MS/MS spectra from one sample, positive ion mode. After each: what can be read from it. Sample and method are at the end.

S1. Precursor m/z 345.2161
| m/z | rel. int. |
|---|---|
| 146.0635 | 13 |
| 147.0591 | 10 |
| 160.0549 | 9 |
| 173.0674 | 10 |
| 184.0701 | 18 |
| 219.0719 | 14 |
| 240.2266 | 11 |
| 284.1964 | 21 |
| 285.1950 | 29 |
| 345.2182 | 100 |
Neutral losses: C2H4O2 to 285.1950. Retention time: 3.6 min.

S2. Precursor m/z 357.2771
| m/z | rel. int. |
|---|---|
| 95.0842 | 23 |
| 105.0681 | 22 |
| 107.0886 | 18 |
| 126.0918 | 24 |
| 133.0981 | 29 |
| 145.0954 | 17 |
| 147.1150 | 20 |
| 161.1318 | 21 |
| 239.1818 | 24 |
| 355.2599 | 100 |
Ion formula probably C24H37O2+. Much of the strong signal is not assigned to this ion. Retention time: 3.5 min.

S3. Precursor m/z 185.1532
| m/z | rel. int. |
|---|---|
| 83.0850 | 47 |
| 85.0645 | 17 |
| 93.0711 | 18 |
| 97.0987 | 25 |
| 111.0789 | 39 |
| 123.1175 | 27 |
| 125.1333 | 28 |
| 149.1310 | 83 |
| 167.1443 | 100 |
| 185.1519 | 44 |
Ion formula C11H21O2+; adduct and structure open. This scan alone may not settle the call. Retention time: 3.2 min.

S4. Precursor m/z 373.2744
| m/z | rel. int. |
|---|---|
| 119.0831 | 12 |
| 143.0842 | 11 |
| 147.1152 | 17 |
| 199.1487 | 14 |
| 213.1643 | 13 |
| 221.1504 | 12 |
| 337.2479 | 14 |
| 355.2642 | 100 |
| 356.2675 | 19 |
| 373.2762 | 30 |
Ion formula C24H37O3+; adduct and structure open. This scan alone may not settle the call. Retention time: 3.4 min.

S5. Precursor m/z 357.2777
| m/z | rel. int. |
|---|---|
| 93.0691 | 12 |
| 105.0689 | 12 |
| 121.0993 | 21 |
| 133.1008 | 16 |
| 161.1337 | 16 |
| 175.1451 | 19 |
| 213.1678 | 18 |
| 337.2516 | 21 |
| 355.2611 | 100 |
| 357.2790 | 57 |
Ion formula probably C24H37O2+. Retention time: 3.4 min.

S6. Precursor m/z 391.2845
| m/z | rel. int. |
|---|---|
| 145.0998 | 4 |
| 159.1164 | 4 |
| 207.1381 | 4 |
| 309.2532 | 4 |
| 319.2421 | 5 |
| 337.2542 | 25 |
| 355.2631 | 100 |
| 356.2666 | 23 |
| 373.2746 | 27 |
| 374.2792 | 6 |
Tentatively 12-Ketolithocholic acid, CC(CCC(=O)O)C1CCC2C3CCC4CC(O)CCC4(C)C3CC(=O)C12C (C24H38O4, [M+H]+). Class: Steroids and steroid derivatives. Retention time: 3.4 min.
Ranked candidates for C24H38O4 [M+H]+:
12-Ketolithocholic acid, CC(CCC(=O)O)C1CCC2C3CCC4CC(O)CCC4(C)C3CC(=O)C12C, p=58%
CC(CCC(=O)O)C1CCC2C3CCC4CCCCC4(C)C3C(=O)C(O)C12C, p=7%
3beta-Hydroxy-11-oxo-5beta-cholan-24-oic Acid, CC(CCC(=O)O)C1CCC2C3CCC4CC(O)CCC4(C)C3C(=O)CC12C, p=4%
3a,7k-chenodeoxy-cholic-acid, CC(CCC(=O)O)C1CCC2C3C(=O)CC4CC(O)CCC4(C)C3CCC12C, p=4%
7beta-Hydroxy-12-oxo-5beta-cholan-24-oic Acid, CC(CCC(=O)O)C1CCC2C3C(O)CC4CCCCC4(C)C3CC(=O)C12C, p=4%
not listed, p=23%
Fragment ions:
159.1164 = C12H15+
207.1381 = C13H19O2+ (loss of C11H20O2)
319.2421 = C24H31+ (loss of H8O4)
355.2631 = C24H35O2+ (loss of 2 H2O)
373.2746 = C24H37O3+ (loss of H2O)

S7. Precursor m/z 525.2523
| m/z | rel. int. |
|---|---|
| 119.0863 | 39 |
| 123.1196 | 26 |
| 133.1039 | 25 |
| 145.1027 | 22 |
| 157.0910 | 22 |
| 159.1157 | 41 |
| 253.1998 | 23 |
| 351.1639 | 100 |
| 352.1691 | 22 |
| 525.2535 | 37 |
Fragments with one fitting formula: 159.1157 C12H15+. Retention time: 3.7 min.

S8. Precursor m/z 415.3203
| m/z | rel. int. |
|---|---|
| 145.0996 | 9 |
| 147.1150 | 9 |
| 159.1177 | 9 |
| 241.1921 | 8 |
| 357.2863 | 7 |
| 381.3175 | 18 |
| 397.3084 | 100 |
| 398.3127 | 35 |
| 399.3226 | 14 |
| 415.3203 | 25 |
Ion formula C27H43O3+; adduct and structure open. This scan alone may not settle the call. Retention time: 3.6 min.
Fragment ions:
145.0996 = C11H13+
397.3084 = C27H41O2+ (loss of H2O)
415.3203 = C27H43O3+ precursor

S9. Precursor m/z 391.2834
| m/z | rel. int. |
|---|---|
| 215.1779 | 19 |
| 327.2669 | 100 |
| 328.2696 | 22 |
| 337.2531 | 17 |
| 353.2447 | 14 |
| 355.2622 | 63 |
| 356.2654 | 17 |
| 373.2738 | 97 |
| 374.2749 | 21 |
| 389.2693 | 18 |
Tentatively 12-Ketolithocholic acid, CC(CCC(=O)O)C1CCC2C3CCC4CC(O)CCC4(C)C3CC(=O)C12C (C24H38O4, [M+H]+). Class: Steroids and steroid derivatives. Retention time: 3.6 min.
Ranked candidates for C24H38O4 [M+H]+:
12-Ketolithocholic acid, CC(CCC(=O)O)C1CCC2C3CCC4CC(O)CCC4(C)C3CC(=O)C12C, p=54%
CC(CCC(=O)O)C1CCC2C3CCC4CCCCC4(C)C3C(=O)C(O)C12C, p=7%
3beta-Hydroxy-11-oxo-5beta-cholan-24-oic Acid, CC(CCC(=O)O)C1CCC2C3CCC4CC(O)CCC4(C)C3C(=O)CC12C, p=4%
3a,7k-chenodeoxy-cholic-acid, CC(CCC(=O)O)C1CCC2C3C(=O)CC4CC(O)CCC4(C)C3CCC12C, p=4%
7beta-Hydroxy-12-oxo-5beta-cholan-24-oic Acid, CC(CCC(=O)O)C1CCC2C3C(O)CC4CCCCC4(C)C3CC(=O)C12C, p=4%
not listed, p=27%
Fragment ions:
215.1779 = C16H23+ (loss of C8H16O4)
327.2669 = C23H35O+ (loss of CH2O2 + H2O)
337.2531 = C24H33O+ (loss of 3 H2O)
355.2622 = C24H35O2+ (loss of 2 H2O)
373.2738 = C24H37O3+ (loss of H2O)

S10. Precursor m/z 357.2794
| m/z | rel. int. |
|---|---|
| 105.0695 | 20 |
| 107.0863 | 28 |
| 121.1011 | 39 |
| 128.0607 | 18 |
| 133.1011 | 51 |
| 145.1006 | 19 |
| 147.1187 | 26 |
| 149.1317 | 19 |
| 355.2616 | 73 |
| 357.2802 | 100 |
Fragments with one fitting formula: 149.1317 C11H17+, 145.1006 C11H13+, 133.1011 C10H13+, 121.1011 C9H13+, 105.0695 C8H9+. Ranked ion formulas (unconfirmed): C24H37O2+ (score 0.24, explains 64%). Retention time: 3.4 min.

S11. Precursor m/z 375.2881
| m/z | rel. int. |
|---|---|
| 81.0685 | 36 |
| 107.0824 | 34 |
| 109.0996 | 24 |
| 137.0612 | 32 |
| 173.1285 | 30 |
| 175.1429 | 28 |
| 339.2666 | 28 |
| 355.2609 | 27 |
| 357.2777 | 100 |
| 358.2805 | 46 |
Ion formula C24H39O3+; adduct and structure open. Retention time: 3.6 min.

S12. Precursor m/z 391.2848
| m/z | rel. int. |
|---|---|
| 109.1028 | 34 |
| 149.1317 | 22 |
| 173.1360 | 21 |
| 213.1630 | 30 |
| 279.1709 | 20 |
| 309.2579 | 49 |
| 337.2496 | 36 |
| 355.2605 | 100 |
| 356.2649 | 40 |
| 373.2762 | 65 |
Ion formula C24H39O4+; adduct and structure open. Retention time: 3.4 min.

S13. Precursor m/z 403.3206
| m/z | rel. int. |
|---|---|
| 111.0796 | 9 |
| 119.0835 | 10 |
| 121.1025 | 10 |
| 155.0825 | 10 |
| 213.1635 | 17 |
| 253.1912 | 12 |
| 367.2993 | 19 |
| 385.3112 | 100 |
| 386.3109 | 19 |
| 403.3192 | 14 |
Ion formula C26H43O3+; adduct and structure open. Retention time: 3.4 min.

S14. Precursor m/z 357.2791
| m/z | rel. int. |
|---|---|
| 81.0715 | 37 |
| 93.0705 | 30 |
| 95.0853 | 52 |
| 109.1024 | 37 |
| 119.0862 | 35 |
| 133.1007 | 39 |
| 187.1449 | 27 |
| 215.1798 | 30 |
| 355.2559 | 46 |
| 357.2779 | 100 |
Ion formula probably C24H37O2+. Retention time: 3.4 min.

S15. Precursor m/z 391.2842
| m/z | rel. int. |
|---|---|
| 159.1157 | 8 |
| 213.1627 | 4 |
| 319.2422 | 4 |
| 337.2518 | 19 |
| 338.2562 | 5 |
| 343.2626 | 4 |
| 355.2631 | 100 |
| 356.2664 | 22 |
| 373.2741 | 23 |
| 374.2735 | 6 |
Likely cholic acid, CC(CCC(=O)O)C1CCC2C3C(O)CC4CC(O)CCC4(C)C3CC(O)C12C or a close isomer (C24H40O5, [M+H-H2O]+). Retention time: 3.4 min.
Ranked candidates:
cholic acid, CC(CCC(=O)O)C1CCC2C3C(O)CC4CC(O)CCC4(C)C3CC(O)C12C as [M+H-H2O]+, p=36%
CC(CCC(=O)O)C1CCC2C3CCC4CC(O)CCC4(C)C34OC4CC12C as [M+H]+, p=4%
3beta-Hydroxy-11-oxo-5beta-cholan-24-oic Acid, CC(CCC(=O)O)C1CCC2C3CCC4CC(O)CCC4(C)C3C(=O)CC12C as [M+H]+, p=4%
CC(CCC(=O)O)C1CCC2C3C(O)CC4CC(O)CCC4(C)C3C(O)CC12C as [M+H-H2O]+, p=4%
3alpha,12alpha,15alpha-Trihydroxy-5beta-cholan-24-oic Acid, CC(CCC(=O)O)C1CC(O)C2C3CCC4CC(O)CCC4(C)C3CC(O)C12C as [M+H-H2O]+, p=4%
not listed, p=48%
Fragment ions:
159.1157 = C12H15+
319.2422 = C24H31+ (loss of H8O4)
337.2518 = C24H33O+ (loss of 3 H2O)
355.2631 = C24H35O2+ (loss of 2 H2O)
373.2741 = C24H37O3+ (loss of H2O)

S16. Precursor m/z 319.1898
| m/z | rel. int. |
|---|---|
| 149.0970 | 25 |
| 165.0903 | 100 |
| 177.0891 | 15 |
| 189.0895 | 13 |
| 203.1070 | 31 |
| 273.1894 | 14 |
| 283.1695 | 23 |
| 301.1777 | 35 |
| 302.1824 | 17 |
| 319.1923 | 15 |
Likely formula C19H26O4 ([M+H]+, ion C19H27O4+). Retention time: 3.5 min.
Ranked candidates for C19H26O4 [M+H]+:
Cc1c(C)c2c(c(C)c1O)C=CC(C)(CCCC(C)C(=O)O)O2 (in silico), p=11%
not listed, p=89%
Fragment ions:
165.0903 = C10H13O2+ (loss of C9H14O2)
177.0891 = C11H13O2+ (loss of C8H14O2)
189.0895 = C12H13O2+ (loss of C7H14O2)
203.1070 = C13H15O2+ (loss of C6H12O2)
283.1695 = C19H23O2+ (loss of 2 H2O)
301.1777 = C19H25O3+ (loss of H2O)
319.1923 = C19H27O4+ precursor

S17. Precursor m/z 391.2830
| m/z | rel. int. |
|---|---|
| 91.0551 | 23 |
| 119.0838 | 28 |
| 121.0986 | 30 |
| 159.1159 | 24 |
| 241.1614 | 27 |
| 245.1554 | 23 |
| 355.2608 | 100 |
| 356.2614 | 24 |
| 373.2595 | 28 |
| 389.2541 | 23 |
Ion formula C24H39O4+; adduct and structure open. Much of the strong signal is not assigned to this ion. Retention time: 3.3 min.

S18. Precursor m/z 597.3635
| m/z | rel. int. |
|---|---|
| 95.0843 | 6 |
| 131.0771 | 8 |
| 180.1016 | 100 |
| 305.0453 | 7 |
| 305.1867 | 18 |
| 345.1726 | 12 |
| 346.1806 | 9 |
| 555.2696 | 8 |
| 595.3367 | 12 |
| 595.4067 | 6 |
Likely Stercobilinogen, CCC1C(=O)NC(Cc2[nH]c(Cc3[nH]c(CC4NC(=O)C(C)C4CC)c(C)c3CCC(=O)O)c(CCC(=O)O)c2C)C1C (C33H48N4O6, [M+H]+). Retention time: 3.7 min.
Ranked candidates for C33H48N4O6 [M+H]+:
Stercobilinogen, CCC1C(=O)NC(Cc2[nH]c(Cc3[nH]c(CC4NC(=O)C(C)C4CC)c(C)c3CCC(=O)O)c(CCC(=O)O)c2C)C1C, p=72%
not listed, p=28%
Fragment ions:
95.0843 = C7H11+
180.1016 = C10H14NO2+
345.1726 = C23H23NO2+•
346.1806 = C23H24NO2+

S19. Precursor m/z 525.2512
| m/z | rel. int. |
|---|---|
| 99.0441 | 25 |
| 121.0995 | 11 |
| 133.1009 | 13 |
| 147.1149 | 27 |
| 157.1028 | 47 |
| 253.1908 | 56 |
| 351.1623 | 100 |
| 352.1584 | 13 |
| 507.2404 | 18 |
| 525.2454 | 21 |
Neutral losses: H2O to 507.2404. Fragments with one fitting formula: 133.1009 C10H13+, 99.0441 C5H7O2+. Retention time: 3.7 min.

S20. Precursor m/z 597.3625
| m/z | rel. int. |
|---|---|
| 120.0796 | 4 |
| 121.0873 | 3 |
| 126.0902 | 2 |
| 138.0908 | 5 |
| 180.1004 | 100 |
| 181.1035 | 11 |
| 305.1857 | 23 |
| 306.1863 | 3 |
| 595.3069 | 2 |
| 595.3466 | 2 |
Likely Stercobilinogen, CCC1C(=O)NC(Cc2[nH]c(Cc3[nH]c(CC4NC(=O)C(C)C4CC)c(C)c3CCC(=O)O)c(CCC(=O)O)c2C)C1C (C33H48N4O6, [M+H]+). Class: Tetrapyrroles and derivatives. Retention time: 3.6 min.
Ranked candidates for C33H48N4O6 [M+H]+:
Stercobilinogen, CCC1C(=O)NC(Cc2[nH]c(Cc3[nH]c(CC4NC(=O)C(C)C4CC)c(C)c3CCC(=O)O)c(CCC(=O)O)c2C)C1C, p=72%
not listed, p=28%
Fragment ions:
138.0908 = C8H12NO+
180.1004 = C10H14NO2+
305.1857 = C17H25N2O3+

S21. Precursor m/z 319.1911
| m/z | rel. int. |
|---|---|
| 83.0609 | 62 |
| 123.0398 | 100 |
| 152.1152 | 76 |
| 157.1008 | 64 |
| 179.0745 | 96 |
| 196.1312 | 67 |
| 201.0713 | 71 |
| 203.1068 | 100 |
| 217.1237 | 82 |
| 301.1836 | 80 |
Ion formula C19H27O4+; adduct and structure open. This scan alone may not settle the call. Much of the strong signal is not assigned to this ion. Retention time: 3.5 min.

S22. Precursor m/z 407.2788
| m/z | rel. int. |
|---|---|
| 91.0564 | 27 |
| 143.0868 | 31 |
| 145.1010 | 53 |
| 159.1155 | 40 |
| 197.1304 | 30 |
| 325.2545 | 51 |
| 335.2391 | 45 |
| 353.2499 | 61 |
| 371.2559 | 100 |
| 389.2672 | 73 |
Likely 3-alpha-7-beta-12-keto, CC(CCC(=O)O)C1CCC2C3C(O)CC4CC(O)CCC4(C)C3CC(=O)C12C or a close isomer (C24H38O5, [M+H]+). Retention time: 3.2 min.

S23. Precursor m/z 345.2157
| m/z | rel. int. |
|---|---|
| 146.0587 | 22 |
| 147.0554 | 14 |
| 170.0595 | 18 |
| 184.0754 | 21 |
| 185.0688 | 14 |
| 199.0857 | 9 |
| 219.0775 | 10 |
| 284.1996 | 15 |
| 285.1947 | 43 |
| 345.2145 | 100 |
Neutral losses: C2H4O2 to 285.1947. Ranked ion formulas (unconfirmed): C20H29N2O3+ (score 0.46, explains 66%). Retention time: 3.6 min.

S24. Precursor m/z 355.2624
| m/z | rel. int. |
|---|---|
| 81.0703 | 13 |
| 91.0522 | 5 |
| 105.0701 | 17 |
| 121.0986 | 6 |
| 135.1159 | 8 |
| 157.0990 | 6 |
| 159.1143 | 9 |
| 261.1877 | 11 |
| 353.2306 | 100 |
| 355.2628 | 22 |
Ion formula probably C24H35O2+. Much of the strong signal is not assigned to this ion. Retention time: 3.1 min.

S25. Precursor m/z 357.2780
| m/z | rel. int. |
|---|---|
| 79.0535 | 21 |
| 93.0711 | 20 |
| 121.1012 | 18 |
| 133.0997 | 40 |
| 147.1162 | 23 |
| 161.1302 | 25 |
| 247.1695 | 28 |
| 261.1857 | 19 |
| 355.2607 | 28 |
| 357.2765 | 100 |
Ion formula C24H37O2+; adduct and structure open. Retention time: 3.2 min.

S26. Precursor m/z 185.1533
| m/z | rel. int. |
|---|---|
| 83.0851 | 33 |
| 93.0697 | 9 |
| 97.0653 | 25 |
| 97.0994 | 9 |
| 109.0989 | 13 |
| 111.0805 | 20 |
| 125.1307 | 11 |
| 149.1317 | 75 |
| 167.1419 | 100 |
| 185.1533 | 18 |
Likely delta-Undecalactone, CCCCCCC1CCCC(=O)O1 or a close isomer (C11H20O2, [M+H]+). Class: Lactones. Retention time: 3.2 min.
Ranked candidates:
delta-Undecalactone, CCCCCCC1CCCC(=O)O1 as [M+H]+, p=12%
3S-hydroxy-undecanoic acid, CCCCCCCCC(O)CC(=O)O as [M+H-H2O]+, p=5%
gamma-Undecalactone, CCCCCCCC1CCC(=O)O1 as [M+H]+, p=5%
CCCCCCC1(C)CCC(=O)O1 as [M+H]+, p=4%
not listed, p=74%
Fragment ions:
83.0851 = C6H11+ (loss of C5H10O2)
93.0697 = C7H9+ (loss of C4H12O2)
97.0653 = C6H9O+ (loss of C5H12O)
111.0805 = C7H11O+ (loss of C4H10O)
149.1317 = C11H17+ (loss of 2 H2O)
167.1419 = C11H19O+ (loss of H2O)
185.1533 = C11H21O2+ precursor

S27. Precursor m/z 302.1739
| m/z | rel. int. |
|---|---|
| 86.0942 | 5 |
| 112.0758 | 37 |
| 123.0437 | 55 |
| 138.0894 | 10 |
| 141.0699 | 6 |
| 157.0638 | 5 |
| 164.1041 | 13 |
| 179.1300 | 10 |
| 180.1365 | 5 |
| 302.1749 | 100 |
Ion formula probably C18H24NO3+. Retention time: 3.3 min.
Fragment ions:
112.0758 = C6H10NO+ (loss of C12H14O2)
123.0437 = C7H7O2+ (loss of C11H17NO)
141.0699 = C11H9+ (loss of C7H15NO3)
157.0638 = C11H9O+ (loss of C7H15NO2)
179.1300 = C11H17NO+•
180.1365 = C11H18NO+ (loss of C7H6O2)
302.1749 = C18H24NO3+ precursor

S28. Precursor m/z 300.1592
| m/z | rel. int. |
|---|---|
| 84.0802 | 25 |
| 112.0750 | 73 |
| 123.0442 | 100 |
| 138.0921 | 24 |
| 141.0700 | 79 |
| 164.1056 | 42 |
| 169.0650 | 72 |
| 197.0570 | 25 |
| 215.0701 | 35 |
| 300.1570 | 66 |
Likely formula C18H21NO3 ([M+H]+, ion C18H22NO3+). Retention time: 3.2 min.
Ranked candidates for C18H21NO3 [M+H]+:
O=C(C=CC=CC=Cc1ccc(O)c(O)c1)N1CCCCC1, p=27%
CC(C=CC(=O)N1CCCCC1)=Cc1ccc2c(c1)OCO2, p=13%
O=C(C=CC=CCc1ccc2c(c1)OCO2)N1CCCCC1 (in silico), p=4%
not listed, p=56%
Fragment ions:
84.0802 = C5H10N+
112.0750 = C6H10NO+ (loss of C12H12O2)
123.0442 = C7H7O2+ (loss of C11H15NO)
141.0700 = C11H9+ (loss of C7H13NO3)
164.1056 = C10H14NO+ (loss of C8H8O2)
169.0650 = C12H9O+ (loss of C6H13NO2)
215.0701 = C13H11O3+ (loss of C5H11N)
300.1570 = C18H22NO3+ precursor

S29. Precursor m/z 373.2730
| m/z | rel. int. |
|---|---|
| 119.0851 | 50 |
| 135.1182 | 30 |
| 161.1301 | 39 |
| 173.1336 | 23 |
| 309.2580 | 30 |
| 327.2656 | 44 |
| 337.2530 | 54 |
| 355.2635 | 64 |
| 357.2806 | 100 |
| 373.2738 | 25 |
Ion formula C24H37O3+; adduct and structure open. This scan alone may not settle the call. Retention time: 3.7 min.

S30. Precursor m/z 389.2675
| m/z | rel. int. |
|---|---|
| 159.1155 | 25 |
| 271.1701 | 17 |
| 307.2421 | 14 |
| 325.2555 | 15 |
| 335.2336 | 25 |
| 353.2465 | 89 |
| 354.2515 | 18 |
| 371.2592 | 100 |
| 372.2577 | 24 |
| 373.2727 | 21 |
Ion formula C24H37O4+; adduct and structure open. Retention time: 3.4 min.

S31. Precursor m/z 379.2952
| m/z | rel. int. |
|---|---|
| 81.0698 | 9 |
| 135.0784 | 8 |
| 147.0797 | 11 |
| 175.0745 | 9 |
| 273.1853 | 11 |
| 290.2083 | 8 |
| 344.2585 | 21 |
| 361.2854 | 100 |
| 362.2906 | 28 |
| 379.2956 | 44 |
Likely formula C22H38N2O3 ([M+H]+, ion C22H39N2O3+). Retention time: 3.2 min.
Fragment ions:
81.0698 = C6H9+
147.0797 = C10H11O+
175.0745 = C11H11O2+
344.2585 = C22H34NO2+ (loss of H2O + NH3)
361.2854 = C22H37N2O2+ (loss of H2O)
379.2956 = C22H39N2O3+ precursor

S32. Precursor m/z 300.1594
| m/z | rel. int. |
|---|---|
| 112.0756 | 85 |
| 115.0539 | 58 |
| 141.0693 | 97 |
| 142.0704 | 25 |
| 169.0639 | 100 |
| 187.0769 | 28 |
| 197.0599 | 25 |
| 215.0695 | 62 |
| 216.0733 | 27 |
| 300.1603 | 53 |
Ion formula probably C18H22NO3+. Retention time: 3.4 min.
Fragment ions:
112.0756 = C6H10NO+ (loss of C12H12O2)
115.0539 = C9H7+ (loss of C9H15NO3)
141.0693 = C11H9+ (loss of C7H13NO3)
169.0639 = C12H9O+ (loss of C6H13NO2)
197.0599 = C13H9O2+ (loss of C5H13NO)
215.0695 = C13H11O3+ (loss of C5H11N)
300.1603 = C18H22NO3+ precursor

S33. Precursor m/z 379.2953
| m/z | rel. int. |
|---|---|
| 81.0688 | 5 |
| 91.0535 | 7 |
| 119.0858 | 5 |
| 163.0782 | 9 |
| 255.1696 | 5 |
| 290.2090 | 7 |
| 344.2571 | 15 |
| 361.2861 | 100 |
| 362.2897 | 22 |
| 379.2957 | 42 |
Likely formula C22H38N2O3 ([M+H]+, ion C22H39N2O3+). Retention time: 3.2 min.

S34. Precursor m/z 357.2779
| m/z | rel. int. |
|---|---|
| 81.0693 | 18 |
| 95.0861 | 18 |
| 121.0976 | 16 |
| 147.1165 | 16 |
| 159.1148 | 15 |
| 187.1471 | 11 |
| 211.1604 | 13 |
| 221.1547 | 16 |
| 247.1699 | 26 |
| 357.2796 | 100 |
Ion formula probably C24H37O2+. This scan alone may not settle the call. Retention time: 3.3 min.

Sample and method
Organism or sample type: Homo sapiens
MS platform: maXis
Extract: methanol-water (1:1)
Method: reverse phase C18, ESI positive, maXis II
Material: feces
Clinical group: healthy
Project: twin study
